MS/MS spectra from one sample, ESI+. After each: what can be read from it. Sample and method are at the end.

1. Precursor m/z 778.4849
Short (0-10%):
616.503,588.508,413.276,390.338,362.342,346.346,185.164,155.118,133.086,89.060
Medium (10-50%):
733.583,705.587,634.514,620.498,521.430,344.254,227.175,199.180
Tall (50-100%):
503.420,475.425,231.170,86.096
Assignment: Fragments with one fitting formula: 155.118 C8H15N2O+, 89.060 C4H9O2+, 86.096 C5H12N+. Often a marker: 86.096 (leucine or isoleucine immonium); isomers are possible. RT 5.1 min. CE 35.

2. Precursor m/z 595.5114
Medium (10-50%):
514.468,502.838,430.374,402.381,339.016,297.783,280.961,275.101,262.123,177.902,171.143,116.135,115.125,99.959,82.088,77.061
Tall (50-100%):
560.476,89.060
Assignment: Ion formula C36H68NO5+; adduct and structure open. What was isolated is the M+1 isotope of that ion. RT 4.5 min. CE 35.

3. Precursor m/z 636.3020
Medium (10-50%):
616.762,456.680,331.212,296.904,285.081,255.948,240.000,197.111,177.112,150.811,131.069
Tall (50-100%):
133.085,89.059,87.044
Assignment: Fragments with one fitting formula: 89.059 C4H9O2+, 87.044 C4H7O2+. Often a marker: 89.059 (polyethylene glycol unit); isomers are possible. RT 4.7 min. CE 35.

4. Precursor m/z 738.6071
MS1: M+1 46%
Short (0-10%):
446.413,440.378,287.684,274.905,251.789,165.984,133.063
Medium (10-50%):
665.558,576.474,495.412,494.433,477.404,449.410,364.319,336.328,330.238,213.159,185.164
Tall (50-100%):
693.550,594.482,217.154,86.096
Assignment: Neutral losses: C2H7N to 693.550. Fragments with one fitting formula: 86.096 C5H12N+. Often a marker: 86.096 (leucine or isoleucine immonium); isomers are possible. RT 4.9 min. CE 35.

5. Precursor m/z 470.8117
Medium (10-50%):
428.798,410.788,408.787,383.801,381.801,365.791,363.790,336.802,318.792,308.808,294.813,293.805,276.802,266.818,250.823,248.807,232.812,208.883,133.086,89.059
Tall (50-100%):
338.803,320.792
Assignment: Reads as inorganic or metal-containing ion. Estimated probability 0.65. RT 4.5 min. CE 35.

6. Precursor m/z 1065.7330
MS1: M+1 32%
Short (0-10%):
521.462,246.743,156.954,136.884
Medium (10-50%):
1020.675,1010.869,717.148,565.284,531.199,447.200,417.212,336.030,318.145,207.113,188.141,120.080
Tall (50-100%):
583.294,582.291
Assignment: Neutral losses: C2H7N to 1020.675. Fragments with one fitting formula: 120.080 C8H10N+. Often a marker: 120.080 (phenylalanine immonium); isomers are possible. RT 4.7 min. CE 35.

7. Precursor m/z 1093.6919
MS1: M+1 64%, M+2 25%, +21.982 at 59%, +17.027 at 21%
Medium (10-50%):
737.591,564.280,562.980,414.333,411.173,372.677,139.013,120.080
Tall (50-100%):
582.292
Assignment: Fragments with one fitting formula: 139.013 C5H3N2O3+, 120.080 C8H10N+. Often a marker: 120.080 (phenylalanine immonium); isomers are possible. RT 4.9 min. CE 35.

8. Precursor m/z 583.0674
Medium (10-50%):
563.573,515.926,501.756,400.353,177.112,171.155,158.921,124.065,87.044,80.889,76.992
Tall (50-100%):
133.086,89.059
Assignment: Fragments with one fitting formula: 89.059 C4H9O2+, 87.044 C4H7O2+. Often a marker: 89.059 (polyethylene glycol unit); isomers are possible. RT 4.5 min. CE 35.

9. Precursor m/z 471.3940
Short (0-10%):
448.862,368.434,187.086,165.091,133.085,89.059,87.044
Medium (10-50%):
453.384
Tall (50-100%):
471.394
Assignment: Fragments with one fitting formula: 165.091 C10H13O2+, 89.059 C4H9O2+, 87.044 C4H7O2+. Often a marker: 89.059 (polyethylene glycol unit); isomers are possible. The spectrum may be mixed. RT 4.7 min. CE 35.

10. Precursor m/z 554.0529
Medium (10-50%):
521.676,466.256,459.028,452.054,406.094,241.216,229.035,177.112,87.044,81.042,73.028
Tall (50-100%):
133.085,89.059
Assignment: Fragments with one fitting formula: 89.059 C4H9O2+, 87.044 C4H7O2+, 73.028 C3H5O2+. Often a marker: 89.059 (polyethylene glycol unit); isomers are possible. Candidate ion formulas, none certain: C15H23N3NaO14P2+ (80% of fragment height). RT 4.7 min. CE 35.

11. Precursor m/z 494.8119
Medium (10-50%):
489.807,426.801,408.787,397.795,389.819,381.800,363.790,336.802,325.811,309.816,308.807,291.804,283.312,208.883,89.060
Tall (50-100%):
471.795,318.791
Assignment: Reads as inorganic or metal-containing ion. Estimated probability 0.80. RT 4.5 min. CE 35.

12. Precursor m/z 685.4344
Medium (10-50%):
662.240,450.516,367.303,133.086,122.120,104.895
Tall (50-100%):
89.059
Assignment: Ion formula C42H63NaO4P+; adduct and structure open. This ion alone may not settle the call. RT 4.4 min. CE 35.

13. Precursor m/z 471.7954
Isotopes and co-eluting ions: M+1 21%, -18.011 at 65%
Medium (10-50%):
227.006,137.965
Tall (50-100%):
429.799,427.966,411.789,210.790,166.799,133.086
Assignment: Reads as inorganic or metal-containing ion. Estimated probability 0.65. RT 4.5 min. CE 35.

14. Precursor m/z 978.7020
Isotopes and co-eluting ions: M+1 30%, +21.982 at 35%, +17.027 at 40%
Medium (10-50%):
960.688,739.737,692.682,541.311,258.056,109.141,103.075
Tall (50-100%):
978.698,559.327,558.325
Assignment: Neutral losses: H2O to 960.688. Fragments with one fitting formula: 103.075 C5H11O2+. RT 4.3 min. CE 35.

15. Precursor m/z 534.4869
Medium (10-50%):
530.407,530.364,480.908,190.115,177.112,128.908,85.101 [C6H13+],74.989,71.085 [C5H11+]
Tall (50-100%):
534.489 [C34H64NO3+ precursor],516.477 [C34H62NO2+ (loss of H2O)],133.086,89.059
Assignment: Best ion formula, uncertain: C34H64NO3+. This ion alone may not settle the call. Estimated probability 0.74. The spectrum may be mixed. RT 4.7 min. CE 35.

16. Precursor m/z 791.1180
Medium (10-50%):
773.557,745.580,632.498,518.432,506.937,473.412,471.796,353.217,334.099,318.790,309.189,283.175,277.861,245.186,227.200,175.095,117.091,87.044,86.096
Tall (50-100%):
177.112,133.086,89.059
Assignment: Fragments with one fitting formula: 117.091 C6H13O2+, 89.059 C4H9O2+, 87.044 C4H7O2+, 86.096 C5H12N+. Often a marker: 89.059 (polyethylene glycol unit), 86.096 (leucine or isoleucine immonium); isomers are possible. RT 4.6 min. CE 35.

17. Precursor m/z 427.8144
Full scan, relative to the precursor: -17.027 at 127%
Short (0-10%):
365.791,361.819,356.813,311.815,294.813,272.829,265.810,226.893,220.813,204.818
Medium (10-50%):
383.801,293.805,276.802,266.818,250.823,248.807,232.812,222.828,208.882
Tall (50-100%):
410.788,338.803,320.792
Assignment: Reads as inorganic or metal-containing ion. Estimated probability 0.80. RT 4.5 min. CE 35.

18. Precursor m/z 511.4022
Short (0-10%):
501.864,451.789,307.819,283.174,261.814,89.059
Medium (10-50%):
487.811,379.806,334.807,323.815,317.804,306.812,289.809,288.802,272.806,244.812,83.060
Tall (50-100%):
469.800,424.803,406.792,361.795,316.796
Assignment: Fragments with one fitting formula: 89.059 C4H9O2+, 83.060 C4H7N2+. The spectrum may be mixed. RT 4.5 min. CE 35.

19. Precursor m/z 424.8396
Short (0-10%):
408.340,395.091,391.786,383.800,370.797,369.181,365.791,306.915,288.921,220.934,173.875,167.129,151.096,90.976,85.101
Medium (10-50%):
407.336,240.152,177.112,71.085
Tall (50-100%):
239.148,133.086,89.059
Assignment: Fragments with one fitting formula: 151.096 C6H15O4+, 89.059 C4H9O2+, 85.101 C6H13+, 71.085 C5H11+. Often a marker: 89.059 (polyethylene glycol unit); isomers are possible. RT 4.6 min. CE 35.

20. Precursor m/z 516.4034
Short (0-10%):
429.372 [C29H49O2+ (loss of C3H5NO2)],161.132 [C12H17+],148.060,147.116 [C11H15+],95.085,88.112 [C5H14N+]
Medium (10-50%):
369.352
Tall (50-100%):
165.091 [C10H13O2+]
Assignment: Best ion formula, uncertain: C32H54NO4+. Estimated probability 0.76. The spectrum may be mixed. RT 4.8 min. CE 35.

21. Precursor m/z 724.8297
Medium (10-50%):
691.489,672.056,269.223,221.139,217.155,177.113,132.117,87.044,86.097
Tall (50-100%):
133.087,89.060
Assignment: Fragments with one fitting formula: 89.060 C4H9O2+, 87.044 C4H7O2+, 86.097 C5H12N+. Often a marker: 89.060 (polyethylene glycol unit), 86.097 (leucine or isoleucine immonium); isomers are possible. RT 4.4 min. CE 35.

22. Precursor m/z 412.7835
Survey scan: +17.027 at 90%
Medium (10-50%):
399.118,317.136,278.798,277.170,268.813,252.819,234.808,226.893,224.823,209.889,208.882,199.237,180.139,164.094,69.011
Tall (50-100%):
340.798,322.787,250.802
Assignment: Reads as inorganic or metal-containing ion. Estimated probability 0.65. RT 4.5 min. CE 35.

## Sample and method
Sample origin: Homo sapiens
Instrument: Obitrap ID-X Tribrid
Sample metadata: time: 219 days post-mortem; clinical group: deceased body donor; method: reversed-phase C18, positive ESI, lipidomics; decomposition stage: Skeletonised; material: tibial bone
Study: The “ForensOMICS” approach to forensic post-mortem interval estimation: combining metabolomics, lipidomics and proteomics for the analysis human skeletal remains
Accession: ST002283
